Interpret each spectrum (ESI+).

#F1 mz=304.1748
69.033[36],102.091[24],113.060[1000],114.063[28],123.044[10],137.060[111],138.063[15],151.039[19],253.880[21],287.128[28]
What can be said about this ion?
Likely C=C(C)C(=O)OCCOCCOCCOC(=O)C(=C)C (C14H22O6, [M+NH4]+). Class: Carboxylic acids and derivatives. Elutes at 0.6 min.
Peaks:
  113.060: C6H9O2+ (*CCOC(=O)C(=C)C)
  137.060: C8H9O2+
Structure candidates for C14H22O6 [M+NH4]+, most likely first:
  0.76 C=C(C)C(=O)OCCOCCOCCOC(=O)C(=C)C
  0.24 something else

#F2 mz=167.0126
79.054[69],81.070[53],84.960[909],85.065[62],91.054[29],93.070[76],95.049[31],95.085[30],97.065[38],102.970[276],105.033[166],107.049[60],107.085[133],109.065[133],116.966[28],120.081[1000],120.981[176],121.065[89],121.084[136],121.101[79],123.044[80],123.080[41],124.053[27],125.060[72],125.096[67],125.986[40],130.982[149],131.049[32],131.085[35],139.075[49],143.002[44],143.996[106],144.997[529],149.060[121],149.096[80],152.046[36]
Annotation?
Reads as inorganic or metal-containing ion. This scan alone may not settle the call. Elutes at 0.6 min.

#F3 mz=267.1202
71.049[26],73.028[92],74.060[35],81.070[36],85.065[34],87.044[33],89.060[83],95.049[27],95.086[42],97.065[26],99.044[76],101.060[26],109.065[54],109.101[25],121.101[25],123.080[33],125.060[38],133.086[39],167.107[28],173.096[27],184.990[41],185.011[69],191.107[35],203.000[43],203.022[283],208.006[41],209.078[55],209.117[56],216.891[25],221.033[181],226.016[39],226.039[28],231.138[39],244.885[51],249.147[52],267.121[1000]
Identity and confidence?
Tentative composition C12H20NaO5+. This scan alone may not settle the call. Elutes at 0.6 min.

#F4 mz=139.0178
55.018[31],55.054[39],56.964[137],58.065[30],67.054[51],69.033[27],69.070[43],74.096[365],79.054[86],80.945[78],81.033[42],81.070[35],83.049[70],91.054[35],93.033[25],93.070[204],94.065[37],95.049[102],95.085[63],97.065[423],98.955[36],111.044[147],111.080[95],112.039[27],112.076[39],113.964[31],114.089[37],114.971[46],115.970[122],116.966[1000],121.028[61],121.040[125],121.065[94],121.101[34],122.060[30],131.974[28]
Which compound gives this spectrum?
No confident match or formula. Elutes at 0.7 min.

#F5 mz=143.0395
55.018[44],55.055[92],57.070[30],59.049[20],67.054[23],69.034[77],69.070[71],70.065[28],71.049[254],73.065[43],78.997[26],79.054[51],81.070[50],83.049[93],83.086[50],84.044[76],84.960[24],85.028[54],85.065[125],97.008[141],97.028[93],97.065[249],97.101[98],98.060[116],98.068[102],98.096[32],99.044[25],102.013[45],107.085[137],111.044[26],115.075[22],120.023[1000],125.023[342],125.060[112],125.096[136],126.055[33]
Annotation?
By mass alone: 98.060 C5H8NO+, 97.065 C6H9O+, 84.044 C4H6NO+, 83.049 C5H7O+, 79.054 C6H7+, 71.049 C4H7O+, 69.070 C5H9+, 69.034 C4H5O+. Elutes at 0.6 min.

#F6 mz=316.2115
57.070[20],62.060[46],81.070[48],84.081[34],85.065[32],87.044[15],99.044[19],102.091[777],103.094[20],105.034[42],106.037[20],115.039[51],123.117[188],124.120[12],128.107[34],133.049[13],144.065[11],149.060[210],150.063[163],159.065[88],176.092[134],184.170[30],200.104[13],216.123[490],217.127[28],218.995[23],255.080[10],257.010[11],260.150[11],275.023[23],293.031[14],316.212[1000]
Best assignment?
[M+H]+ of C16H29NO5; a weak lead is COC(=O)CCC(=O)OCCN1C(C)(C)CC(O)CC1(C)C or something close to it. Elutes at 0.6 min.
Peaks:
  62.060: C2H8NO+
  81.070: C6H9+
  84.081: C5H10N+
  85.065: C5H9O+
  102.091: C5H12NO+
  105.034: C7H5O+
  115.039: C5H7O3+
  123.117: C9H15+
  128.107: C7H14NO+
  149.060: C9H9O2+
  159.065: C7H11O4+
  176.092: C7H14NO4+
  216.123: C10H18NO4+
  316.212: precursor
Structure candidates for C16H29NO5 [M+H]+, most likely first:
  0.45 COC(=O)CCC(=O)OCCN1C(C)(C)CC(O)CC1(C)C
  0.05 C=C(CC(=O)OC)OOCCN1C(C)(C)CC(O)CC1(C)C
  0.50 something else

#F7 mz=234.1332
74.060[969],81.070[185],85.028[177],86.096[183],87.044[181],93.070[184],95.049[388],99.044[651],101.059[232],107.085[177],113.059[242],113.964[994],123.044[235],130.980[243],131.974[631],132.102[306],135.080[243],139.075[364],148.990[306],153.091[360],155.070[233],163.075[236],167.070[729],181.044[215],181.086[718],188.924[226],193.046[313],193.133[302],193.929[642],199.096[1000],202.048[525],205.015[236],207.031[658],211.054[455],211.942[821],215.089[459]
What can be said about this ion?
Composition C10H20NO5+; not identified further. This scan alone may not settle the call. Elutes at 0.6 min.
Peaks:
  81.070: C6H9+
  85.028: C4H5O2+
  87.044: C4H7O2+
  93.070: C7H9+
  95.049: C6H7O+
  99.044: C5H7O2+
  101.059: C5H9O2+
  107.085: C8H11+
  113.059: C6H9O2+
  123.044: C7H7O2+
  135.080: C9H11O+
  139.075: C8H11O2+
  153.091: C9H13O2+
  155.070: C8H11O3+
  163.075: C10H11O2+
  167.070: C9H11O3+
  181.086: C10H13O3+
  199.096: C10H15O4+

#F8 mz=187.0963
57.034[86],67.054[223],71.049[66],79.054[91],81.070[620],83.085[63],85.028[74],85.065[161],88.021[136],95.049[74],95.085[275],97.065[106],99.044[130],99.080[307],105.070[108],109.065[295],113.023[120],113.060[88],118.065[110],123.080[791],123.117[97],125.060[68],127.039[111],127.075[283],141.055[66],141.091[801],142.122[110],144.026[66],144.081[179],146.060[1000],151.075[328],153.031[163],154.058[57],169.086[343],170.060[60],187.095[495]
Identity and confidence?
C9H15O4+; most likely C9H14O4 as [M+H]+. No structure assigned. Elutes at 0.6 min.
Peaks:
  57.034: C3H5O+
  67.054: C5H7+
  71.049: C4H7O+
  79.054: C6H7+
  81.070: C6H9+
  83.085: C6H11+
  85.028: C4H5O2+
  85.065: C5H9O+
  95.049: C6H7O+
  95.085: C7H11+
  97.065: C6H9O+
  99.044: C5H7O2+
  99.080: C6H11O+
  105.070: C8H9+
  109.065: C7H9O+
  113.023: C5H5O3+
  113.060: C6H9O2+
  123.080: C8H11O+
  125.060: C7H9O2+
  127.039: C6H7O3+
  127.075: C7H11O2+
  141.055: C7H9O3+
  141.091: C8H13O2+
  151.075: C9H11O2+
  169.086: C9H13O3+
  187.095: precursor

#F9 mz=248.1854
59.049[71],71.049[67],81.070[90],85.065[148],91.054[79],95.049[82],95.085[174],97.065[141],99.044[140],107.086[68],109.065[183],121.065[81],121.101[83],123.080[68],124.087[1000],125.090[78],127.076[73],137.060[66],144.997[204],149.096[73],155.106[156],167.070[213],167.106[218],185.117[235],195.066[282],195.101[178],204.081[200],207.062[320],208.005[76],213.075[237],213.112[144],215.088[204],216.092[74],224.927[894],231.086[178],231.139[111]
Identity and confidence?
Tentative composition C12H26NO4+. This scan alone may not settle the call. Some main peaks are unassigned, so the spectrum may be mixed. Elutes at 0.6 min.

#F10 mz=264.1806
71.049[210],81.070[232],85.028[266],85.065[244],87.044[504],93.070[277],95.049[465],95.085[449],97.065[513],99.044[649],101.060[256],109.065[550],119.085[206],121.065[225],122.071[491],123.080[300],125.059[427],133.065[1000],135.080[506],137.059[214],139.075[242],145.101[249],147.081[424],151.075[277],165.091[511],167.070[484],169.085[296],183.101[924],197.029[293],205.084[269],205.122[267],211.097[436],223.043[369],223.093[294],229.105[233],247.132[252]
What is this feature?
C12H26NO5+; most likely C12H22O5 as [M+NH4]+. No structure assigned. Elutes at 0.6 min.
Peaks:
  71.049: C4H7O+
  81.070: C6H9+
  85.028: C4H5O2+
  85.065: C5H9O+
  87.044: C4H7O2+
  93.070: C7H9+
  95.049: C6H7O+
  95.085: C7H11+
  97.065: C6H9O+
  99.044: C5H7O2+
  101.060: C5H9O2+
  109.065: C7H9O+
  119.085: C9H11+
  121.065: C8H9O+
  123.080: C8H11O+
  125.059: C7H9O2+
  133.065: C9H9O+
  135.080: C9H11O+
  137.059: C8H9O2+
  139.075: C8H11O2+
  145.101: C11H13+
  147.081: C10H11O+
  151.075: C9H11O2+
  165.091: C10H13O2+
  169.085: C9H13O3+
  183.101: C10H15O3+

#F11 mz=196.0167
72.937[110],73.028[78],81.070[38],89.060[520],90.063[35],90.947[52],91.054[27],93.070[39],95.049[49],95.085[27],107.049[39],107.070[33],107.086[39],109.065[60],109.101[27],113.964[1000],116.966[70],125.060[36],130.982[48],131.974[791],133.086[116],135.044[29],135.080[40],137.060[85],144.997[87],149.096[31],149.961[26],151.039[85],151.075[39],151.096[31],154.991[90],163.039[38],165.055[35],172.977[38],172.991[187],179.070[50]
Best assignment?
Reads as metal adduct ion. Elutes at 0.6 min.

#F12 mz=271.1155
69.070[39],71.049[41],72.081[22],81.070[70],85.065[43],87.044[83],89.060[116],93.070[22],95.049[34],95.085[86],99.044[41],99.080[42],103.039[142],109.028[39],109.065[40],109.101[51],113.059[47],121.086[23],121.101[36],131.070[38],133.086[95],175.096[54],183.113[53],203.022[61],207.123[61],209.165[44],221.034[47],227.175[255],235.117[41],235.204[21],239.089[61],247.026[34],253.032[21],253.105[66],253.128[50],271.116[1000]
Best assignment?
Precursor loses H2O to 253.105, CH4O to 239.089. By mass alone: 133.086 C6H13O3+, 131.070 C6H11O3+, 121.101 C9H13+, 121.086 C5H13O3+, 113.059 C6H9O2+, 109.101 C8H13+, 109.065 C7H9O+, 109.028 C6H5O2+, 103.039 C4H7O3+, 99.080 C6H11O+, 99.044 C5H7O2+, 95.085 C7H11+, 95.049 C6H7O+, 93.070 C7H9+, 89.060 C4H9O2+, 87.044 C4H7O2+, 85.065 C5H9O+, 81.070 C6H9+, 72.081 C4H10N+, 71.049 C4H7O+, 69.070 C5H9+. Elutes at 0.7 min.

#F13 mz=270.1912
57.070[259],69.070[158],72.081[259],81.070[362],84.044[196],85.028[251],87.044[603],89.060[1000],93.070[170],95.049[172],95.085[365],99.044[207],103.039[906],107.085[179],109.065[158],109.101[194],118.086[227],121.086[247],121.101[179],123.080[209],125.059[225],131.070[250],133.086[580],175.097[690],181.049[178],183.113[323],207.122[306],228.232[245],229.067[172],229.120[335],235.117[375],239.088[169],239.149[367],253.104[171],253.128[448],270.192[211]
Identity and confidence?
Tentative composition C11H28NO6+. This ion alone may not settle the call. Elutes at 0.6 min.
Peaks:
  57.070: C4H9+
  69.070: C5H9+
  81.070: C6H9+
  85.028: C4H5O2+
  87.044: C4H7O2+
  89.060: C4H9O2+
  93.070: C7H9+
  95.049: C6H7O+
  95.085: C7H11+
  99.044: C5H7O2+
  103.039: C4H7O3+
  107.085: C8H11+
  109.065: C7H9O+
  109.101: C8H13+
  121.086: C5H13O3+
  121.101: C9H13+
  123.080: C8H11O+
  125.059: C7H9O2+
  131.070: C6H11O3+
  133.086: C6H13O3+
  175.097: C8H15O4+
  207.122: C9H19O5+
  239.149: C10H23O6+
  270.192: precursor

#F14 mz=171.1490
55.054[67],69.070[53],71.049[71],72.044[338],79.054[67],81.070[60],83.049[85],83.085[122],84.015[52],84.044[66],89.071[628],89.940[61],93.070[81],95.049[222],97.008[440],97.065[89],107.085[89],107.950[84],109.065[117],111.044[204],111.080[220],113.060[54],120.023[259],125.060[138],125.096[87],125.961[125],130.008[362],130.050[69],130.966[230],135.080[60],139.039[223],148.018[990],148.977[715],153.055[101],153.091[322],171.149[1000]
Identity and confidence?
Composition C9H19N2O+; not identified further. This scan alone may not settle the call. Some main peaks are unassigned, so the spectrum may be mixed. Elutes at 0.6 min.

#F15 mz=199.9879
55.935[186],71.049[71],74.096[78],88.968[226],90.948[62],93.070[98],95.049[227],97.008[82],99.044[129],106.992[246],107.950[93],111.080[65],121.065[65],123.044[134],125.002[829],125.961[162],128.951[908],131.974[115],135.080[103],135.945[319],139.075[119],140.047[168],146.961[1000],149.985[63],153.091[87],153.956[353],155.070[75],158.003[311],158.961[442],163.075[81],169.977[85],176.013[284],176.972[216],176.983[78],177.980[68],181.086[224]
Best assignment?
Likely iron adduct ion: FeC5H8N2O3+. Elutes at 0.7 min.

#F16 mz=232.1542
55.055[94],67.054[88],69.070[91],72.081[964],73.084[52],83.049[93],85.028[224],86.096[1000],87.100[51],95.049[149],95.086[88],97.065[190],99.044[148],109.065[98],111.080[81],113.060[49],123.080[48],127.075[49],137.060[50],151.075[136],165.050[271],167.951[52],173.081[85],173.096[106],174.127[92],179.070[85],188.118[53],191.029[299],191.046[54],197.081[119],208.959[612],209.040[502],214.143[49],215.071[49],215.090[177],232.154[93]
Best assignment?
Composition C11H22NO4+; not identified further. This scan alone may not settle the call. Elutes at 0.7 min.
Peaks:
  55.055: C4H7+
  67.054: C5H7+
  69.070: C5H9+
  72.081: C4H10N+
  83.049: C5H7O+
  85.028: C4H5O2+
  86.096: C5H12N+
  95.049: C6H7O+
  95.086: C7H11+
  97.065: C6H9O+
  99.044: C5H7O2+
  109.065: C7H9O+
  111.080: C7H11O+
  113.060: C6H9O2+
  123.080: C8H11O+
  127.075: C7H11O2+
  137.060: C8H9O2+
  151.075: C9H11O2+
  173.081: C8H13O4+
  214.143: C11H20NO3+
  232.154: precursor

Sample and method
Source given for the study: built environment
Instrument: Q Exactive
Preparation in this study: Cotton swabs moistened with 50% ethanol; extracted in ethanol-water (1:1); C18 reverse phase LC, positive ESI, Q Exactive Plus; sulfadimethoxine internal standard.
Surface location: core_class_touchscreen
Method: C18 positive ESI Q Exactive Plus
Material: glass surface swab
Extract: 50% ethanol
Setting: research building
Study: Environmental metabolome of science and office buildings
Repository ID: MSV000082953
